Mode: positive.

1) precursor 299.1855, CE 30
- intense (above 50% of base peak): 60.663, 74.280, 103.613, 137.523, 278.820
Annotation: Best ion formula, uncertain: C16H27O5+. This ion alone may not settle the call. Some main peaks are unassigned, so the spectrum may be mixed. Elutes at 572 s.

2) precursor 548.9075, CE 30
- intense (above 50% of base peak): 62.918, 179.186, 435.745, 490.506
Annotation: Reads as inorganic or metal-containing ion. Elutes at 573 s.

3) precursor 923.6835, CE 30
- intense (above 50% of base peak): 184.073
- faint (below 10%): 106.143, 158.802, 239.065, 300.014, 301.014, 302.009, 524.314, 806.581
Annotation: A weak lead: PC 44:6;O, C52H92NO9P, [M+NH4]+. Elutes at 573 s.

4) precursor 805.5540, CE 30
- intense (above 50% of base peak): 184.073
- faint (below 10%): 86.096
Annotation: Likely the lipid PC 38:7 (C46H78NO8P, [M+H]+). What was isolated is the M+1 isotope of that ion. The spectrum may be mixed. Elutes at 574 s.

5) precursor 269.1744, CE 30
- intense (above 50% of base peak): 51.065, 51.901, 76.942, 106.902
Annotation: Best ion formula, uncertain: C15H25O4+. A better scan would help confirm this. Some main peaks are unassigned, so the spectrum may be mixed. Elutes at 574 s.

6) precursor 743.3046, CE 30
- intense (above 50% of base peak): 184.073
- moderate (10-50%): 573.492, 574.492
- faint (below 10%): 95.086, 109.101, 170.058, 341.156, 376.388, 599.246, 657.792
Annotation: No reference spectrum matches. No confident formula. Small ions: 109.101 C8H13+, 95.086 C7H11+. Elutes at 574 s.

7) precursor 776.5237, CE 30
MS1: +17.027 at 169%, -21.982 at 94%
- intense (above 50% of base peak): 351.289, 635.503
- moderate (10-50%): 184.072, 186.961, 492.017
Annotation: Best ion formula, uncertain: C44H75NO8P+. A better scan would help confirm this. Elutes at 575 s.

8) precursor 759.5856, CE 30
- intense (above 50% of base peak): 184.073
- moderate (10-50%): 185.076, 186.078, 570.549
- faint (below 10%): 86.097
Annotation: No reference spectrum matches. Tentative formulas, best first: C43H80N2NaO7+ (score 0.43, explains 100%). Small ions: 86.097 C5H12N+. The spectrum may be mixed. Elutes at 575 s.

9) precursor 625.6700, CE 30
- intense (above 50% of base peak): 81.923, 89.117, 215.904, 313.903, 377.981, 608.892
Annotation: Reads as inorganic or metal-containing ion. Elutes at 576 s.

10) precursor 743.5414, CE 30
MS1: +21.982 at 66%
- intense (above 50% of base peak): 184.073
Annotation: Best ion formula, uncertain: C41H77NO8P+. Elutes at 576 s.

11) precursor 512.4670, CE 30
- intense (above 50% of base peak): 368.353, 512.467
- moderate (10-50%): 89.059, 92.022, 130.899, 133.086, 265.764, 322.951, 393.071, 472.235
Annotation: Best ion formula, uncertain: C31H62NO4+. Elutes at 576 s.

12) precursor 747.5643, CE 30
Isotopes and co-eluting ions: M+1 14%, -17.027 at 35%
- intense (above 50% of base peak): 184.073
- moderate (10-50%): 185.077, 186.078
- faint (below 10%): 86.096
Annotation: A weak lead: PC 30:0, C38H76NO8P, [M+CH3CN+H]+. This ion alone may not settle the call. Elutes at 577 s.

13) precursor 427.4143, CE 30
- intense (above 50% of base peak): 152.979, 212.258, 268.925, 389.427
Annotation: Best ion formula, uncertain: C27H55O3+. A better scan would help confirm this. Some main peaks are unassigned, so the spectrum may be mixed. Elutes at 577 s.

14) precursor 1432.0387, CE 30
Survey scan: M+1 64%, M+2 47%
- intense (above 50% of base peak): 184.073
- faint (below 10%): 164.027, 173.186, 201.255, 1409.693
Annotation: Best ion formula, uncertain: C78H149N2O16P2+. This ion alone may not settle the call. Elutes at 578 s.

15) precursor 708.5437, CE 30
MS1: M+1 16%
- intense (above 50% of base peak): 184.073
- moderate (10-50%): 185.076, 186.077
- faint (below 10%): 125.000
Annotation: Likely the lipid PC 30:0 (C38H76NO8P, [M+H]+). What was isolated is the M+2 isotope of that ion. Elutes at 578 s.

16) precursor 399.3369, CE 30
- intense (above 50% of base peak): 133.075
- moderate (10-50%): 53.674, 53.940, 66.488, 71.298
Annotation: Best ion formula, uncertain: C26H43N2O+. A better scan would help confirm this. Elutes at 578 s.

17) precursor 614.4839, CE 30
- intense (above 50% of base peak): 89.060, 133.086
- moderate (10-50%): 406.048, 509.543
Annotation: Tentatively CCCCCCCCCCCCCOCCOCCOCCOCCOCCOCCOCCOCCOCCO or a related isomer (C31H64O10, [M+NH4]+). Elutes at 579 s.
Structure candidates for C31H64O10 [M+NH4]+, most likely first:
  0.28 CCCCCCCCCCCCCOCCOCCOCCOCCOCCOCCOCCOCCOCCO
  0.72 other

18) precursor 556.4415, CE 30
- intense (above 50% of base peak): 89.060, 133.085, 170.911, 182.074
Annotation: Likely formula C28H58O9 ([M+NH4]+, ion C28H62NO9+). Class: Organooxygen compounds. Elutes at 579 s.
Structure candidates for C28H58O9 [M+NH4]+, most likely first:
  0.43 Octaethylene glycol monododecyl ether, CCCCCCCCCCCCOCCOCCOCCOCCOCCOCCOCCOCCO
  0.11 CCCCCCCOCCOCCOCCOCCOCCOCCOCCOCCOCCCCC
  0.11 CCCCCCOCCOCCOCCOCCOCCOCCOCCOCCOCCCCCC
  0.35 other

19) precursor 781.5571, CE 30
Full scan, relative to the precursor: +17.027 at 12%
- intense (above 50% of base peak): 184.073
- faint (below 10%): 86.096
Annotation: Lipid PC 36:5 (C44H78NO8P, [M+H]+); chains and positions are not fixed. What was isolated is the M+1 isotope of that ion. Elutes at 579 s.

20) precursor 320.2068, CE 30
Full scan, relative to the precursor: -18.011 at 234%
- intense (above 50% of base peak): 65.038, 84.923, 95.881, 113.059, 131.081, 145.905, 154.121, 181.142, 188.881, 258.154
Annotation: Best ion formula, uncertain: C15H30NO6+. This ion alone may not settle the call. Some main peaks are unassigned, so the spectrum may be mixed. Elutes at 580 s.

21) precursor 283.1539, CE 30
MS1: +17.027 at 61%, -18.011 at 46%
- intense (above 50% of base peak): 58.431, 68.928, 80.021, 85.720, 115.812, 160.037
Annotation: Best ion formula, uncertain: C15H23O5+. A better scan would help confirm this. Some main peaks are unassigned, so the spectrum may be mixed. Elutes at 580 s.

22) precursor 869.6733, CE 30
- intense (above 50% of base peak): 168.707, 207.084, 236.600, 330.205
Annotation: Best ion formula, uncertain: C49H94N2O8P+. A better scan would help confirm this. Elutes at 580 s.

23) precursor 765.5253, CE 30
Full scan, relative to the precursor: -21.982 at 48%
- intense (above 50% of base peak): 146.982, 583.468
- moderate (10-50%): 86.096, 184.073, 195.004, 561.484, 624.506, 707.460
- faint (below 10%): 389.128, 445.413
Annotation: The ion is C43H75NO8P+. What was isolated is the M+1 isotope of that ion. Elutes at 581 s.

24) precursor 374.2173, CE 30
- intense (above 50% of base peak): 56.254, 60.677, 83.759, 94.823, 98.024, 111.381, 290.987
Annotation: Best ion formula, uncertain: C18H32NO7+. A better scan would help confirm this. Some main peaks are unassigned, so the spectrum may be mixed. The spectrum may be mixed. Elutes at 581 s.

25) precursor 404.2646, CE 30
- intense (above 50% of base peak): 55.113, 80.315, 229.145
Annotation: Best ion formula, uncertain: C20H38NO7+. A better scan would help confirm this. Some main peaks are unassigned, so the spectrum may be mixed. Elutes at 581 s.

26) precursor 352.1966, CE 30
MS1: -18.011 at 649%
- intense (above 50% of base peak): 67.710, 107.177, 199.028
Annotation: Best ion formula, uncertain: C15H30NO8+. This ion alone may not settle the call. Some main peaks are unassigned, so the spectrum may be mixed. Elutes at 582 s.

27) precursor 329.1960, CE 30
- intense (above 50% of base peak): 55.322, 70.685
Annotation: Best ion formula, uncertain: C17H29O6+. This ion alone may not settle the call. Some main peaks are unassigned, so the spectrum may be mixed. The spectrum may be mixed. Elutes at 582 s.

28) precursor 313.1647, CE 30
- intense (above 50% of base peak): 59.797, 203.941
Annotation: Best ion formula, uncertain: C16H25O6+. This ion alone may not settle the call. Some main peaks are unassigned, so the spectrum may be mixed. Elutes at 582 s.

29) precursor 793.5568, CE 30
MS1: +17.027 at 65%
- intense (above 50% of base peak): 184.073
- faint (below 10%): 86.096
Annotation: Tentatively PE-NMe2(20:5(5Z,8Z,11Z,14Z,17Z)/18:1(11Z)), CCC=CCC=CCC=CCC=CCC=CCCCC(=O)OCC(COP(=O)(O)OCCN(C)C)OC(=O)CCCCCCCCCC=CCCCCCC or a related isomer (C45H78NO8P, [M+H]+). What was isolated is the M+1 isotope of that ion. Elutes at 582 s.

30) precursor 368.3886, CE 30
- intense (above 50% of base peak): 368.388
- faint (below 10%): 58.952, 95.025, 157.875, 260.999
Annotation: The ion is C24H50NO+. A better scan would help confirm this. Elutes at 582 s.

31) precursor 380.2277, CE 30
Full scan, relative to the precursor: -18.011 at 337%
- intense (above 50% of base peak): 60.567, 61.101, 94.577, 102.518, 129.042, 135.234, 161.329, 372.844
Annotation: Best ion formula, uncertain: C17H34NO8+. This ion alone may not settle the call. Some main peaks are unassigned, so the spectrum may be mixed. Elutes at 583 s.

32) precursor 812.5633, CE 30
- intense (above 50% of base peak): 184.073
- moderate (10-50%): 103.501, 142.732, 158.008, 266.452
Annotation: A weak lead: PC 36:6;O, C44H76NO9P, [M+NH4]+. What was isolated is the M+1 isotope of that ion. Elutes at 583 s.

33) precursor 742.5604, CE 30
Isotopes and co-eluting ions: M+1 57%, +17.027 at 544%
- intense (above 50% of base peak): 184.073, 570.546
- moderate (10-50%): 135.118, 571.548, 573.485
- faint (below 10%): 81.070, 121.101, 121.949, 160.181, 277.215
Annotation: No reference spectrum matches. No confident formula. Small ions: 121.101 C9H13+, 81.070 C6H9+. Elutes at 583 s.

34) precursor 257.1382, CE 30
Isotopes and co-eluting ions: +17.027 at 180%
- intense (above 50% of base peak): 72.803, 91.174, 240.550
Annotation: Best ion formula, uncertain: C13H21O5+. This ion alone may not settle the call. Some main peaks are unassigned, so the spectrum may be mixed. Elutes at 583 s.

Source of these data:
Organism or sample type: Caenorhabditis elegans
MS platform: Thermo Orbitrap ID-X Tribrid
Run details: material: whole worms (day 1 adults); medium: NGM plates with OP50, 51 mM NaCl; method: positive mode lipidomics, C18; time: day 1 adult; genotype: wild type; chromatography: Reversed phase; Thermo Accucore Vanquish C18+ UHPLC (100 x 2.1mm, 1.5um)
Title: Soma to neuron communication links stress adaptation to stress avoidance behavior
